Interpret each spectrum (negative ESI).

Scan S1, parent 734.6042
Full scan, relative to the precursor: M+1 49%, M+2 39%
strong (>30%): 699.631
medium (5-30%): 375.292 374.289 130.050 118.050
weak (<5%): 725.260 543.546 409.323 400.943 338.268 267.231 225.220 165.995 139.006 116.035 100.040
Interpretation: Tentatively the lipid Cer 42:0;O5 (C42H85NO6, [M+Cl]-). Another ion of the same compound would help confirm this. Confidence 0.70. RT 566 s. CE 35.
Annotated peaks: 118.050 C4H8NO3-; 130.050 C5H8NO3-; 374.289 C20H40NO5-

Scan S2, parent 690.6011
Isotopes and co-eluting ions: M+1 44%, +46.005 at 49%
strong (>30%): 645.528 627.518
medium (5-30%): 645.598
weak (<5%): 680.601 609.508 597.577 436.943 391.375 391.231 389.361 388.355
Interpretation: Reads as inorganic or metal-containing ion. Confidence 0.80. RT 567 s. CE 35.

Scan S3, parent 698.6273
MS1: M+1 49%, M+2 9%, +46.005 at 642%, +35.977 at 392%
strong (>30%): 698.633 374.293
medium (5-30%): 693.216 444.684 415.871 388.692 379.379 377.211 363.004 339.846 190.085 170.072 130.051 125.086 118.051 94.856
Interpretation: Likely the lipid Cer 42:0;O5 (C42H85NO6, [M-H]-). Another ion of the same compound would help confirm this. Confidence 0.89. RT 568 s. CE 35.
Annotated peaks: 118.051 C4H8NO3-; 130.051 C5H8NO3-; 374.293 C20H40NO5-; 698.633 C42H84NO6- precursor

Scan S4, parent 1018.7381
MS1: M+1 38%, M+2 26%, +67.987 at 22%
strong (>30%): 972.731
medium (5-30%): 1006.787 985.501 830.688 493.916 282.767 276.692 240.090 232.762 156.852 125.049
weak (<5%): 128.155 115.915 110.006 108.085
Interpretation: Composition C55H104NO15-; not identified further. Class: Sphingolipids. This scan alone may not settle the call. Confidence 0.97. RT 568 s. CE 35.
Annotated peaks: 972.731 C54H102NO13- (CH2O2 lost)

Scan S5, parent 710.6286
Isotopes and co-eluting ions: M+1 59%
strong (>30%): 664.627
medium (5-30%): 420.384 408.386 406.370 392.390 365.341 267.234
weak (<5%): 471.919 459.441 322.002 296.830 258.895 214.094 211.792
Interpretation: Tentatively the lipid Cer 42:1;O3 (C42H83NO4, [M+HCOO]-). Confidence 0.53. RT 568 s. CE 35.
Annotated peaks: 267.234 C17H31O2-; 365.341 C24H45O2-; 392.390 C26H50NO-; 406.370 C26H48NO2-; 408.386 C26H50NO2-; 420.384 C27H50NO2-; 459.441 C28H59O4-; 664.627 C42H82NO4- (CH2O2 lost)

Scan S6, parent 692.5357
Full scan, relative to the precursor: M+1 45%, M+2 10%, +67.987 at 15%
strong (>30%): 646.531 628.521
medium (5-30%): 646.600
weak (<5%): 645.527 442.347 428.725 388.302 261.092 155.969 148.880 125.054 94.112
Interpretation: Reads as inorganic or metal-containing ion. Confidence 0.80. RT 568 s. CE 35.

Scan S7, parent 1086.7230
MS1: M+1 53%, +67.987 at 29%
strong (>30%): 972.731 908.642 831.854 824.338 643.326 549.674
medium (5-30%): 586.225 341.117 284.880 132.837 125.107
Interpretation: Composition C56H105NNaO17-; not identified further. Another ion of the same compound would help confirm this. Some main peaks are unassigned, so the spectrum may be mixed. RT 568 s. CE 35.

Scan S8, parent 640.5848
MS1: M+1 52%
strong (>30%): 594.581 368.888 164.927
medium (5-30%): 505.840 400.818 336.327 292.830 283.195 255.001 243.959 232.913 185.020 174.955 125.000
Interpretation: Best ion formula, uncertain: C39H78NO5-. Some main peaks are unassigned, so the spectrum may be mixed. RT 568 s. CE 35.

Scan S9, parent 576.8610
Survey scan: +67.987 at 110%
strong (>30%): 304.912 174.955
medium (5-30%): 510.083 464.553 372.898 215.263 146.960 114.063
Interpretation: Reads as inorganic or metal-containing ion. Confidence 0.80. RT 569 s. CE 35.

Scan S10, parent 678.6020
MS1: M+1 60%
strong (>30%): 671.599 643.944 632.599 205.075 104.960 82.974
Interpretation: Best ion formula, uncertain: C42H80NO5-. Some main peaks are unassigned, so the spectrum may be mixed. RT 569 s. CE 35.

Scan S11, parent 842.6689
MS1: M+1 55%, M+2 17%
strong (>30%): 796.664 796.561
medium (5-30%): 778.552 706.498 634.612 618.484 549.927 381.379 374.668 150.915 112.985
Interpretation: Composition C48H92NO10-; not identified further. This scan alone may not settle the call. Confidence 0.94. RT 569 s. CE 35.
Annotated peaks: 634.612 C41H80NO3-; 796.664 C47H90NO8- (CH2O2 lost)

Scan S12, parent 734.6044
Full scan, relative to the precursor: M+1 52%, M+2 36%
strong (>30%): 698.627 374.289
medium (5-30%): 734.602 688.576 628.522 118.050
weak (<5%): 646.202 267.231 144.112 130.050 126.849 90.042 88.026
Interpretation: Likely the lipid Cer 42:0;O5 (C42H85NO6, [M+Cl]-). Confidence 0.71. RT 570 s. CE 35.
Annotated peaks: 118.050 C4H8NO3-; 374.289 C20H40NO5-; 698.627 C42H84NO6- (HCl lost); 734.602 C42H85ClNO6- precursor

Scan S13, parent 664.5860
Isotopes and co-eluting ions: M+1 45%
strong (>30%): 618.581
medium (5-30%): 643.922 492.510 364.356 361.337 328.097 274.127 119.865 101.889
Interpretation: Best ion formula, uncertain: C41H78NO5-. Confidence 0.75. RT 570 s. CE 35.
Annotated peaks: 364.356 C24H46NO-; 492.510 C33H66NO-; 618.581 C40H76NO3- (CH2O2 lost)

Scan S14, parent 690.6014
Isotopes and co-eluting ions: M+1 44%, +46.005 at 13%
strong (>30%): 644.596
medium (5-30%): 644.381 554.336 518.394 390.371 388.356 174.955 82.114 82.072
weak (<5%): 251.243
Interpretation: Best ion formula, uncertain: C43H80NO5-. Confidence 0.81. RT 570 s. CE 35.
Annotated peaks: 388.356 C26H46NO-; 390.371 C26H48NO-; 644.596 C42H78NO3- (CH2O2 lost)

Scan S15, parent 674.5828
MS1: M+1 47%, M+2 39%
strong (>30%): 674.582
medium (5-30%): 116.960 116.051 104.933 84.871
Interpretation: Reads as inorganic or metal-containing ion. Confidence 0.65. RT 571 s. CE 35.

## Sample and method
Species: Homo sapiens
Mass spectrometer: Obitrap ID-X Tribrid
Material: tibial bone
Decomposition stage: Skeletonised
Time: 790 days post-mortem
Method: HILIC, negative ESI, metabolomics
Clinical group: deceased body donor
Study: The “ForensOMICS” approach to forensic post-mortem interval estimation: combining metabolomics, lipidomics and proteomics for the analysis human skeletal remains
